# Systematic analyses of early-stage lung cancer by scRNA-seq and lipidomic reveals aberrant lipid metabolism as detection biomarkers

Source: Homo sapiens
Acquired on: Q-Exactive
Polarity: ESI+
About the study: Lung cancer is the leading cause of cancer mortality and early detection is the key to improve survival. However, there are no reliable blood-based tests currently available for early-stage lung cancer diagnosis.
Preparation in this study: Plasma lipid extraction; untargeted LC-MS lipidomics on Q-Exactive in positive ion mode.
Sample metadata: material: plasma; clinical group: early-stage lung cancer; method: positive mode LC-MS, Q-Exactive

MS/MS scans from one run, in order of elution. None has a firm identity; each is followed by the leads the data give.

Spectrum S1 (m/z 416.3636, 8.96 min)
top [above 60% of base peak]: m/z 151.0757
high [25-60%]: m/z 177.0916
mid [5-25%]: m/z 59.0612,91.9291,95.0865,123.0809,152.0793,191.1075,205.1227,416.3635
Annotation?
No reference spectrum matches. Tentative formulas, best first: C26H46N3O+, score 0.66. If right, neutral C26H45N3O, [M+H]+. Under C26H46N3O+: fragment formulas: 123.0809 C8H11O+, 95.0865 C7H11+, 59.0612 C2H7N2+.

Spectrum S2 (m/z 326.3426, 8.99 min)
top [above 60% of base peak]: m/z 326.3423 [precursor]
mid [5-25%]: m/z 57.0708 [C4H9+],74.0609 [C3H8NO+],91.9332
low [below 5%]: m/z 59.0611,71.0867 [C5H11+],91.9271,103.0763,240.9964,281.9581
What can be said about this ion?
Tentative composition C21H44NO+. (p = 0.58).
Candidates for C21H43NO [M+H]+, with the chance of each: 0.09 N-methyl-N-octadecylacetamide, CCCCCCCCCCCCCCCCCCN(C)C(C)=O; 0.05 N-octadecylpropanamide, CCCCCCCCCCCCCCCCCCNC(=O)CC; 0.86 something else

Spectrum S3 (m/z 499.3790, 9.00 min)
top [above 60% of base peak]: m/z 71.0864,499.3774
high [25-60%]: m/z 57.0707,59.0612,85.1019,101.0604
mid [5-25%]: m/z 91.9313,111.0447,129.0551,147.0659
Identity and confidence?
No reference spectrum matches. No confident formula. Fragments with one fitting formula: 85.1019 C6H13+, 71.0864 C5H11+, 59.0612 C2H7N2+, 57.0707 C4H9+.

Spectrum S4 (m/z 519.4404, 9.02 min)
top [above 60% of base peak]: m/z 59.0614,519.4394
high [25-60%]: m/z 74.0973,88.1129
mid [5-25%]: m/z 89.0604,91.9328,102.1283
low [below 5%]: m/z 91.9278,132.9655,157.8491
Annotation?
The ion is C31H60NaO4+. This ion alone may not settle the call. Some main peaks are unassigned, so the spectrum may be mixed.

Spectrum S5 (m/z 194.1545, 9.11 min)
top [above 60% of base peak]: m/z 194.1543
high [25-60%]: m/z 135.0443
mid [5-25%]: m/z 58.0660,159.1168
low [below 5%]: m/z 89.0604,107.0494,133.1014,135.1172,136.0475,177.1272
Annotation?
Ion C12H20NO+, likely [M+H]+ of C12H19NO; structure open.

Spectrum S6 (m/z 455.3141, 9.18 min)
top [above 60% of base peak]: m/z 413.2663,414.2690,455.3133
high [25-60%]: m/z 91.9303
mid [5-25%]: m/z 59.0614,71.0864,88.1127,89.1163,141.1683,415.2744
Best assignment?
Tentative composition C27H44NaO4+.

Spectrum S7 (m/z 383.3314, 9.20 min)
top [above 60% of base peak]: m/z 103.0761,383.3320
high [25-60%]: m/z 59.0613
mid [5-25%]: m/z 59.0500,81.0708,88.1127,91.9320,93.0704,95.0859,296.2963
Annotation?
The ion is C27H43O+. This scan alone may not settle the call.

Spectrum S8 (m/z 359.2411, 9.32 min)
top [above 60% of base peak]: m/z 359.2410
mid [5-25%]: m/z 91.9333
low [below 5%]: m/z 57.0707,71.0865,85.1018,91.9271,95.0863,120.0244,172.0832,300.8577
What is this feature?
The ion is C17H36NaO6+. This ion alone may not settle the call.
